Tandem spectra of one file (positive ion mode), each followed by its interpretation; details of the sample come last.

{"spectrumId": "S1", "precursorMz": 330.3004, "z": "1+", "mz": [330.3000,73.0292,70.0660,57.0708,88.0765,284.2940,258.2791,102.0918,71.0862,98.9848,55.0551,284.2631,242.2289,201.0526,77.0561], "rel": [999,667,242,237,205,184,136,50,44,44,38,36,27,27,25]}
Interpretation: Small ions: 102.0918 C5H12NO+, 88.0765 C4H10NO+, 73.0292 C3H5O2+, 71.0862 C5H11+. Retention 5.5 min. Energy setting: 60.

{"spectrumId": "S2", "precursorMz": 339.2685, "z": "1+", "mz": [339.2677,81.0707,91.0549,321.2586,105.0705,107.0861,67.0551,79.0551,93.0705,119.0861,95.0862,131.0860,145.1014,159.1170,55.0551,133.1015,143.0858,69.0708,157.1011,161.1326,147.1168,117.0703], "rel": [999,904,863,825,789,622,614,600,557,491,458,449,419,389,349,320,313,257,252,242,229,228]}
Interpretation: Ranked ion formulas (unconfirmed): C24H35O+, score 0.96. Assuming C24H35O+: peaks explained: 321.2586 C24H33+, 105.0705 C8H9+, 91.0549 C7H7+, 81.0707 C6H9+. Losses from the precursor: H2O to 321.2586. Retention 5.2 min. Energy setting: 60.

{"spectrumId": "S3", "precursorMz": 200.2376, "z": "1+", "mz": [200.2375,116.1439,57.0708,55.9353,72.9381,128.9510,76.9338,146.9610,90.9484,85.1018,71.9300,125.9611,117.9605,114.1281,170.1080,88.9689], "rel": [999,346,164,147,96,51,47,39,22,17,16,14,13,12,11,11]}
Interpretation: Ion formula probably C13H30N+. The call may need more than this one scan. Retention 5.9 min. Energy setting: 60.

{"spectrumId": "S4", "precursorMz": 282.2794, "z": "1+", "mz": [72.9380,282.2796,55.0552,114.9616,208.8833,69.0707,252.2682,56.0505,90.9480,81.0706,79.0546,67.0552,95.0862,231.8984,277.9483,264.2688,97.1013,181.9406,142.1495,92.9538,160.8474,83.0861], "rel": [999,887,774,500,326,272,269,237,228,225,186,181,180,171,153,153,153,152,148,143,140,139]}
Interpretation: Main product ions: 69.0707 C5H9+, 55.0552 C4H7+. Ion formula probably C18H36NO+. Retention 5.7 min. Energy setting: 60.

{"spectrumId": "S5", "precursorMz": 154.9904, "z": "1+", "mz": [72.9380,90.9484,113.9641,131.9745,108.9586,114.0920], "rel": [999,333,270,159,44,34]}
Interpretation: Reads as inorganic or metal-containing ion. Retention 5.6 min. Energy setting: 60.

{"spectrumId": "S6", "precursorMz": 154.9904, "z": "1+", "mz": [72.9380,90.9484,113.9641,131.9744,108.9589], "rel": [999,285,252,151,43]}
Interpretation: Reads as inorganic or metal-containing ion. Retention 5.4 min. Energy setting: 60.

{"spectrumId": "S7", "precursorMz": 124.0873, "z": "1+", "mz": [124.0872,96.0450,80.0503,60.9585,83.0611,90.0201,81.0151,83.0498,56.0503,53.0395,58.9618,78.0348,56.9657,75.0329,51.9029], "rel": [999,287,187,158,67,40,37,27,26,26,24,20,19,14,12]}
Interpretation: Ion formula probably C6H10N3+. The call may need more than this one scan. Retention 5.1 min. Energy setting: 60.

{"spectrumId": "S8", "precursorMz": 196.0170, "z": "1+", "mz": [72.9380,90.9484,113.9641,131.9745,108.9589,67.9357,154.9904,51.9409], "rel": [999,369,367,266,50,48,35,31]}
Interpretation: Reads as inorganic or metal-containing ion. Retention 5.7 min. Energy setting: 60.

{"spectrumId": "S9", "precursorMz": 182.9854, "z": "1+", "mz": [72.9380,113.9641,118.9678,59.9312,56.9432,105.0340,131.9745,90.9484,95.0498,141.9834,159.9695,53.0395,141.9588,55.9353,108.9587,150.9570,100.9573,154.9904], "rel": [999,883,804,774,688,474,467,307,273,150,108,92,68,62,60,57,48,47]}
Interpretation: Reads as inorganic or metal-containing ion. Retention 5.5 min. Energy setting: 60.

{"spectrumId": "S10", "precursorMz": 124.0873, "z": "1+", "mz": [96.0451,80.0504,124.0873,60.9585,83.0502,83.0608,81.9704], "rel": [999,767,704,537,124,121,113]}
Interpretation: Ion formula probably C6H10N3+. The call may need more than this one scan. Retention 5.5 min. Energy setting: 60.

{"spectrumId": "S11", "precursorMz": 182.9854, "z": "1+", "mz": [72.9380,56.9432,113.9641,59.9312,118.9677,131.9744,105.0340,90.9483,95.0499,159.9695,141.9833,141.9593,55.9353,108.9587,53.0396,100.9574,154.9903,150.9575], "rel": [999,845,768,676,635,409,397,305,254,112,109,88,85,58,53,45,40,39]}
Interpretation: Reads as inorganic or metal-containing ion. Retention 5.2 min. Energy setting: 60.

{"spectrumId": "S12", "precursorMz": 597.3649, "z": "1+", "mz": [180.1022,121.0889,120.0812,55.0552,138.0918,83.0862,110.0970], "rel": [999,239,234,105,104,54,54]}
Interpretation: Tentatively Stercobilinogen, CCC1C(=O)NC(Cc2[nH]c(Cc3[nH]c(CC4NC(=O)C(C)C4CC)c(C)c3CCC(=O)O)c(CCC(=O)O)c2C)C1C (C33H48N4O6, [M+H]+). This ion alone may not settle the call. Retention 5.6 min. Energy setting: 60.

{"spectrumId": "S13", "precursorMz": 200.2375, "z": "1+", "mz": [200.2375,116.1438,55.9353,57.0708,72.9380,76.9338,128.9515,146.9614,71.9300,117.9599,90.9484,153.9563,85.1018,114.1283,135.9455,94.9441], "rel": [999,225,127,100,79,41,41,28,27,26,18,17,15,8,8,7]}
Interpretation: Ion formula probably C13H30N+. The call may need more than this one scan. Retention 5.5 min. Energy setting: 60.

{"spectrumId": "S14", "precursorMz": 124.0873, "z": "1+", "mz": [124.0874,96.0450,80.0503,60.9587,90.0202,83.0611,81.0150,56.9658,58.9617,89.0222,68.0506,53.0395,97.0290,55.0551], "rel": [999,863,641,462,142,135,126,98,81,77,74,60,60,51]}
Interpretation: Ion formula probably C6H10N3+. The call may need more than this one scan. Retention 5.7 min. Energy setting: 60.

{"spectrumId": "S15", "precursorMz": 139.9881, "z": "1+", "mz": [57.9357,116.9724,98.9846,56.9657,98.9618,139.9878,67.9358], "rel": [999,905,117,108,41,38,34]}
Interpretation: Reads as inorganic or metal-containing ion. Retention 5.6 min. Energy setting: 60.

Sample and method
Instrument: Thermo Q Exactive Orbitrap
Run details: run type: pooled QC; material: Feces; chromatography: Reversed phase; ACQUITY UPLC HSS T3 (100 x 2.1mm, 1.8um); duration: 2 weeks
Title: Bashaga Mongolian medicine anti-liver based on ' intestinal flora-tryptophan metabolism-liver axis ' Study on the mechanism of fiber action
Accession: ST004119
